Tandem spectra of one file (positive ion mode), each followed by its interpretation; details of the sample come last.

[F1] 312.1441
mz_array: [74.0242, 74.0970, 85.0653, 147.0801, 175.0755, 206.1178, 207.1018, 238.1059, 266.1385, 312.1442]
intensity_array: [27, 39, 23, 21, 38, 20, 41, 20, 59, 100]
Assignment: Ion C15H22NO6+, likely [M+H]+ of C15H21NO6; structure open. Retention 2.8 min.
Peak formulas, by exact mass: 312.1442 = precursor; 207.1018 = C12H15O3+ loss of C3H7NO3; 206.1178 = C12H16NO2+ loss of C3H6O4; 175.0755 = C11H11O2+ loss of C4H11NO4; 147.0801 = C10H11O+ loss of C5H11NO5; 85.0653 = C5H9O+; 74.0970 = C4H12N+; 74.0242 = C2H4NO2+
Structure candidates for C15H21NO6 [M+H]+, most likely first: 41% Domoic acid, CC(=CC=CC(C)C(=O)O)C1CNC(C(=O)O)C1CC(=O)O; 59% none of these

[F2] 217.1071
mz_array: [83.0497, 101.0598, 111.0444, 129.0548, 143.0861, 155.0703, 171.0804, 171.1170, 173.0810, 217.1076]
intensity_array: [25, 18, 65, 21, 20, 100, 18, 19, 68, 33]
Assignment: Ion C10H17O5+, likely [M+H]+ of C10H16O5; structure open. Retention 2.8 min.
Peak formulas, by exact mass: 217.1076 = precursor; 173.0810 = C8H13O4+ loss of C2H4O; 155.0703 = C8H11O3+ loss of C2H6O2; 129.0548 = C6H9O3+ loss of C4H8O2; 111.0444 = C6H7O2+ loss of C4H10O3; 101.0598 = C5H9O2+ loss of C5H8O3; 83.0497 = C5H7O+ loss of C5H10O4

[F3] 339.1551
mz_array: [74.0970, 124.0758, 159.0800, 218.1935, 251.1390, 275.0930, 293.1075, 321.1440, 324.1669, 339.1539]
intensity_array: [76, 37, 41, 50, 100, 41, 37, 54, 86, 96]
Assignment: Tentative composition C16H23N2O6+. This ion alone may not settle the call. Retention 2.8 min.
Peak formulas, by exact mass: 339.1539 = precursor; 275.0930 = C15H15O5+ loss of CH8N2O; 251.1390 = C13H19N2O3+ loss of C3H4O3; 159.0800 = C11H11O+ loss of C5H12N2O5; 124.0758 = C7H10NO+; 74.0970 = C4H12N+

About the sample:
Source given for the study: environmental samples
Acquired on: Q Exactive
Method: LC-MS/MS positive mode, Q Exactive
Setting: CTD cast seawater
Material: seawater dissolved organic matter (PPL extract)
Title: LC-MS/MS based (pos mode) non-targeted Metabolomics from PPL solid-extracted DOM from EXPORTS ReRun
Tags: dom, EXPORTS, Marine Metabolomics
MassIVE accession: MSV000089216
